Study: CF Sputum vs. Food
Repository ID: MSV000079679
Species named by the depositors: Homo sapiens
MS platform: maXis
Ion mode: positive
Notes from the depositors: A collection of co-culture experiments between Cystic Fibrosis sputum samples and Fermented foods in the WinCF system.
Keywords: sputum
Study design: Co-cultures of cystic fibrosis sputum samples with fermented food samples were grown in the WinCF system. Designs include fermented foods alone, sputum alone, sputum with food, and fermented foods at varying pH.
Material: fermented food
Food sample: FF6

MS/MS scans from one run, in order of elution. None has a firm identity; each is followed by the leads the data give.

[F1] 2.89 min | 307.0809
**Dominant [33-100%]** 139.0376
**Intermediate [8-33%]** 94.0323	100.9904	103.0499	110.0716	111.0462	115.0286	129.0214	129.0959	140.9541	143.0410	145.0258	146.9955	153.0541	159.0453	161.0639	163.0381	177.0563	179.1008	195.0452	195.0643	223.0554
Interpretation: Ion formula C15H15O7+; adduct and structure open.

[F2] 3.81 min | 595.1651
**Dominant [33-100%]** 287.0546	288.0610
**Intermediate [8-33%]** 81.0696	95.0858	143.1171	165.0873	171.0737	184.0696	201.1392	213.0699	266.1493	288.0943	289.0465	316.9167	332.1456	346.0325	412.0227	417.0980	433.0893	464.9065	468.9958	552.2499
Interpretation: Tentatively Cyanidin-3-O-rutinoside, CC1OC(OCC2OC(Oc3cc4c(O)cc(O)cc4[o+]c3-c3ccc(O)c(O)c3)C(O)C(O)C2O)C(O)C(O)C1O or a related isomer (C27H31O15, [M]+). Class: Flavonoids.
Candidates, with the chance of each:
  Cyanidin-3-O-rutinoside, CC1OC(OCC2OC(Oc3cc4c(O)cc(O)cc4[o+]c3-c3ccc(O)c(O)c3)C(O)C(O)C2O)C(O)C(O)C1O as [M]+ (0.61)
  Cyanidin-3-O-rutinoside, CC1OC(OCC2OC(Oc3cc4c(O)cc(O)cc4[o+]c3-c3ccc(O)c([O-])c3)C(O)C(O)C2O)C(O)C(O)C1O as [M+H]+ (0.09)
  other (0.30)
Peak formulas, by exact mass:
  m/z 81.0696 C6H9+
  m/z 95.0858 C7H11+
  m/z 213.0699 C17H9+
  m/z 287.0546 C15H11O6+
  m/z 332.1456 C15H24O8+•
  m/z 417.0980 C24H17O7+ (loss of C3H14O8)

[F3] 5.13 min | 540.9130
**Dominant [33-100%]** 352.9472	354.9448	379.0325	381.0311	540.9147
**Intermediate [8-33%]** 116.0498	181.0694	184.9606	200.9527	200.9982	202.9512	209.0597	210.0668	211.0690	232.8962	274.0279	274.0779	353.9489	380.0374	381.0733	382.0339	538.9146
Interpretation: Fragments with one fitting formula: 116.0498 C8H6N+.

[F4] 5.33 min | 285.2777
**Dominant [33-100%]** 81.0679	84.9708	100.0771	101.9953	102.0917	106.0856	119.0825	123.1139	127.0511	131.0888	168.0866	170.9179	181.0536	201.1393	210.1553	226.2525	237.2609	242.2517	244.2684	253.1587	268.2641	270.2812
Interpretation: Not annotated.

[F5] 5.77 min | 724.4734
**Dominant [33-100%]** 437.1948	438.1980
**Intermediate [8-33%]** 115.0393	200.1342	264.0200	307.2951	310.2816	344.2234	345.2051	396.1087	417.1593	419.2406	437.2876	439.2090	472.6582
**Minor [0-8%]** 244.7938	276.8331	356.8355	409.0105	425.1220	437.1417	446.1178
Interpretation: Fragments with one fitting formula: 115.0393 C5H7O3+.

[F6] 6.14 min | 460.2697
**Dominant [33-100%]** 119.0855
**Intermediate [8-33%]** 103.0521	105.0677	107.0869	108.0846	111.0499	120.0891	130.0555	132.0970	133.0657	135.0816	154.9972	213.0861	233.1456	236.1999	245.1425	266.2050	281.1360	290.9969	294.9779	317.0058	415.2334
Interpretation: Ion formula C26H38NO6+; adduct and structure open. A better scan would help confirm this. Much of the strong signal is not assigned to this ion.

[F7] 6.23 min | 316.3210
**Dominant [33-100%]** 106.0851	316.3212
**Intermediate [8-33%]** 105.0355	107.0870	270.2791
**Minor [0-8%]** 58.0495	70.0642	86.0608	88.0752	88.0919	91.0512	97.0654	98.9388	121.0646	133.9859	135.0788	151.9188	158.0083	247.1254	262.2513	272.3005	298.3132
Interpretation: Ion formula probably C19H42NO2+.

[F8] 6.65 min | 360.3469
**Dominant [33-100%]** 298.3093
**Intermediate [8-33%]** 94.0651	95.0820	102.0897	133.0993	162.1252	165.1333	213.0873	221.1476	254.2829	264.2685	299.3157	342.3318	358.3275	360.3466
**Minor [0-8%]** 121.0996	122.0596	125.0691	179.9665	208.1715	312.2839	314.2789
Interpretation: Ion formula C21H46NO3+; adduct and structure open.

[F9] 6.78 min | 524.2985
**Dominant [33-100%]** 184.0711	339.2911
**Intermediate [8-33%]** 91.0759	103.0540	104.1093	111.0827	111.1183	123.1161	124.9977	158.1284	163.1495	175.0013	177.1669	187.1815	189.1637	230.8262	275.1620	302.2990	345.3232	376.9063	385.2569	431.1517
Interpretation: Ion C24H47NO9P+, likely [M+H]+ of C24H46NO9P; structure open.

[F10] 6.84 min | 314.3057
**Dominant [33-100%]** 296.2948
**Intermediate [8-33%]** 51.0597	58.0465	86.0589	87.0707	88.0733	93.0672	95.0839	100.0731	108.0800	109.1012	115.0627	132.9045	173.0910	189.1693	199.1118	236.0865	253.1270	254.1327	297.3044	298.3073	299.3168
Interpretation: Ion formula C19H40NO2+; adduct and structure open. Much of the strong signal is not assigned to this ion.

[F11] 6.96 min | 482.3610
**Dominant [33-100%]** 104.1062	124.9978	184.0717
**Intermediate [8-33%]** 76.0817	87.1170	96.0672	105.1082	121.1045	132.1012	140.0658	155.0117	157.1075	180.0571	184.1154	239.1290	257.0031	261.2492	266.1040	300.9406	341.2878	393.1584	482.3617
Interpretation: Fragments with one fitting formula: 87.1170 C6H15+.

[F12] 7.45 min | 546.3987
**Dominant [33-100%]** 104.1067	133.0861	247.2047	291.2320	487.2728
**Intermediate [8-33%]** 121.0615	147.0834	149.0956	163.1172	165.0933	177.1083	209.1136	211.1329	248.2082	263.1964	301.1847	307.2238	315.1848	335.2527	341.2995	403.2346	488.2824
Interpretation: Ion formula probably C29H56NO8+. A better scan would help confirm this.

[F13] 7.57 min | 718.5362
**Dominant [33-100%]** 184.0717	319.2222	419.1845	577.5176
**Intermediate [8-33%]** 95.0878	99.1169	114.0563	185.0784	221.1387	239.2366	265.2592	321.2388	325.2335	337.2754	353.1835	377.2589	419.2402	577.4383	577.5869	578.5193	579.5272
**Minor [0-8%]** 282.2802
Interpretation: Ion formula C39H77NO8P+; adduct and structure open.

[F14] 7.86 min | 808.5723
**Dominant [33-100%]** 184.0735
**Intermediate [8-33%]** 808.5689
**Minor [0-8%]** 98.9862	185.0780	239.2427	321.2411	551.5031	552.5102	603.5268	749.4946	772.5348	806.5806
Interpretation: Ion formula probably C42H83NO11P+.
Candidates, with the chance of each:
  CCCCCCCCCCCCCCCC(=O)OCC(COP(=O)([O-])OCC[N+](C)(C)C)OC(=O)CCCCCCCC1OOC(CCCCCCCC)O1 as [M+H]+ (0.44)
  CCCCCCCCCCCCCCCC(=O)OCC(COP(=O)(O)OCC[N+](C)(C)C)OC(=O)CCCCCCCC1OOOC1CCCCCCCC as [M]+ (0.03)
  other (0.53)
Peak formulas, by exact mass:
  m/z 551.5031 C35H67O4+
  m/z 749.4946 C39H74O11P+ (loss of C3H9N)
  m/z 808.5689 C42H83NO11P+ precursor

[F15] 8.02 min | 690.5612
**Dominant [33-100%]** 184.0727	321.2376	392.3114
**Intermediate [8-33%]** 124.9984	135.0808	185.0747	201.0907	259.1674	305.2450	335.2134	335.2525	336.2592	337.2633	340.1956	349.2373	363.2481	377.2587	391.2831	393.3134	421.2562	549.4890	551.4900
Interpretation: Fragments with one fitting formula: 135.0808 C9H11O+.

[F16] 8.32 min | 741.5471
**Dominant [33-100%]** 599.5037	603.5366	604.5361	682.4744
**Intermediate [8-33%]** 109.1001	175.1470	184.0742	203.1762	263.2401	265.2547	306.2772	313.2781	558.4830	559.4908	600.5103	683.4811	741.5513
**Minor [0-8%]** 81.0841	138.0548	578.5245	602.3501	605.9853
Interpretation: Precursor loses C3H9N to 682.4744.

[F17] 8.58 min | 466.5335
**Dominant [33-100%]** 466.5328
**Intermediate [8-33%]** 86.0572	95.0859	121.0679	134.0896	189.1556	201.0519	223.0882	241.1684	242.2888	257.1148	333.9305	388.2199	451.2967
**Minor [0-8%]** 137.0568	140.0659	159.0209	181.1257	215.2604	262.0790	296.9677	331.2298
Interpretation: Ion formula probably C32H68N+. A better scan would help confirm this.

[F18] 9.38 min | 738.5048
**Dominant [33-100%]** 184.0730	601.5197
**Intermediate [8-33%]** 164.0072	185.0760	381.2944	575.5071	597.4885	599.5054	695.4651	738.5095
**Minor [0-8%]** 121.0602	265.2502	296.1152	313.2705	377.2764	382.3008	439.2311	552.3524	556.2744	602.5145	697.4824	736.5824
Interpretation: Ion formula probably C41H73NO8P+.
Peak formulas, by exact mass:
  m/z 597.4885 C39H65O4+ (loss of C2H8NO4P)
  m/z 599.5054 C39H67O4+ (loss of C2H6NO4P)
  m/z 601.5197 C39H69O4+ (loss of C2H4NO4P)
  m/z 602.5145 C38H68NO4+ (loss of C3H5O4P)
  m/z 695.4651 C39H68O8P+ (loss of C2H5N)
  m/z 697.4824 C39H70O8P+ (loss of C2H3N)
  m/z 738.5095 C41H73NO8P+ precursor

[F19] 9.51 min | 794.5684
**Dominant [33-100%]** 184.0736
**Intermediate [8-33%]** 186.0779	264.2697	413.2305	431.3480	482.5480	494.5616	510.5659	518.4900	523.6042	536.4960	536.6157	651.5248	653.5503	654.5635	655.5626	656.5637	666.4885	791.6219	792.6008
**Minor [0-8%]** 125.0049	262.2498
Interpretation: Ion formula probably C45H81NO8P+.
Peak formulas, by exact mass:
  m/z 264.2697 C18H34N+
  m/z 413.2305 C18H38O8P+
  m/z 653.5503 C43H73O4+ (loss of C2H8NO4P)
  m/z 656.5637 C42H74NO4+ (loss of C3H7O4P)
  m/z 666.4885 C38H69NO6P+ (loss of C7H12O2)

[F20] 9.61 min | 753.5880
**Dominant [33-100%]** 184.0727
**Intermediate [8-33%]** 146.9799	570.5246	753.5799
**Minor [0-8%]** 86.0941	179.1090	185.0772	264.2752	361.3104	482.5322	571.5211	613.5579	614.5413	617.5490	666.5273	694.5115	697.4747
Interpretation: Ion formula probably C41H83N2NaO6P+.
Peak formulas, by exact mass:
  m/z 361.3104 C24H41O2+
  m/z 482.5322 C32H68NO+

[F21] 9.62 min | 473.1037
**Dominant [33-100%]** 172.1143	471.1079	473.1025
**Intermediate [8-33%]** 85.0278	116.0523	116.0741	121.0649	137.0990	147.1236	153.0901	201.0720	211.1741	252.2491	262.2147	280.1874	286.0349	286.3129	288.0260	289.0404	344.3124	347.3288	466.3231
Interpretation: Fragments with one fitting formula: 147.1236 C5H15N4O+, 121.0649 C8H9O+, 85.0278 C4H5O2+.

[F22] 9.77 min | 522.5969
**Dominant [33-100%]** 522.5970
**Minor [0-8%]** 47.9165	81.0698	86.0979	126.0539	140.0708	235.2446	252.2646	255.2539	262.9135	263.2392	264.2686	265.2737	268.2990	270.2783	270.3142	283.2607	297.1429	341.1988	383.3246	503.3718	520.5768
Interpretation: Ion formula probably C36H76N+.
